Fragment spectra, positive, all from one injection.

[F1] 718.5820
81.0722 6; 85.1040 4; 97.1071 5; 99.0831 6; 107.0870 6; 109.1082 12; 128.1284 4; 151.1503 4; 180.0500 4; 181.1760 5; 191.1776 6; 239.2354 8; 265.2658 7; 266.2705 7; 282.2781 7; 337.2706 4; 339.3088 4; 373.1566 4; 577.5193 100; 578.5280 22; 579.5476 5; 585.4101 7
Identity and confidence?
Ion formula probably C40H81NO7P+. A better scan would help confirm this. Elutes at 8.7 min.
Peak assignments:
- 107.0870 = C8H11+
- 191.1776 = C14H23+
- 239.2354 = C16H31O+
- 282.2781 = C18H36NO+
- 577.5193 = C37H69O4+
- 578.5280 = C33H73NO4P+

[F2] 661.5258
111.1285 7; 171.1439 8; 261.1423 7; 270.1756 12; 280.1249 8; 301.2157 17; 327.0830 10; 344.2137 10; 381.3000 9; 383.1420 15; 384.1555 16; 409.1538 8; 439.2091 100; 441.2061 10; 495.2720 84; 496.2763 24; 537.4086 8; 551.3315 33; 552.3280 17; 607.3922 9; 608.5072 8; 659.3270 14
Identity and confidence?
Ion formula probably C36H74N2O6P+. This spectrum alone may not be enough to confirm it. Some main peaks are unassigned, so the spectrum may be mixed. Elutes at 6.5 min.

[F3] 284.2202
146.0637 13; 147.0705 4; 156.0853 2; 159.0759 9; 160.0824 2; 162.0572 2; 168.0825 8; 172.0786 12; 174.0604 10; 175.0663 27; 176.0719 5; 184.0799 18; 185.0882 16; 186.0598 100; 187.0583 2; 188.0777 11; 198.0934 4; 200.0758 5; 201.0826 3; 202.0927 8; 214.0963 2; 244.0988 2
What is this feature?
Likely calcium adduct ion: CaC14H32N2O+. Elutes at 4.7 min.

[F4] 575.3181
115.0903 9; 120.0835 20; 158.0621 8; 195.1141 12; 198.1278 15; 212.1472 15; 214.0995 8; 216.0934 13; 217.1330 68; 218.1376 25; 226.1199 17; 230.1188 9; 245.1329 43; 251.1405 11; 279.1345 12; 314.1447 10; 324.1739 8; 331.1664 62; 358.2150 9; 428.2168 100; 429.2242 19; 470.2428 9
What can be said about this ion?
Ion C26H44N6NaO7+, likely [M+Na]+ of C26H44N6O7; structure open. This ion alone may not settle the call. Elutes at 2.2 min.
Peak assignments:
- 198.1278 = C14H16N+
- 212.1472 = C7H19N5NaO+
- 230.1188 = C14H16NO2+
- 324.1739 = C12H26N3O7+

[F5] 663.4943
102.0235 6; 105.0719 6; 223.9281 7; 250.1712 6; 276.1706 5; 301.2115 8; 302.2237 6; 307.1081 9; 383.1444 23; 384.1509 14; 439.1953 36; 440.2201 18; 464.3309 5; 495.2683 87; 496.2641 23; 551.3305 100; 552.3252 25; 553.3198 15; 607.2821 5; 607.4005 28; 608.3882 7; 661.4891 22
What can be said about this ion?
Ion formula probably C36H68N2NaO7+. This spectrum alone may not be enough to confirm it. Some main peaks are unassigned, so the spectrum may be mixed. Elutes at 6.4 min.

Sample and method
Organism: Pseudomonas aeruginosa
Mass spectrometer: microTOF LC
Preparation in this study: Ethyl acetate/methanol extraction of cultures grown in library plates; LC-MS/MS on microTOF LC; internal standard area and growth recorded.
Sample: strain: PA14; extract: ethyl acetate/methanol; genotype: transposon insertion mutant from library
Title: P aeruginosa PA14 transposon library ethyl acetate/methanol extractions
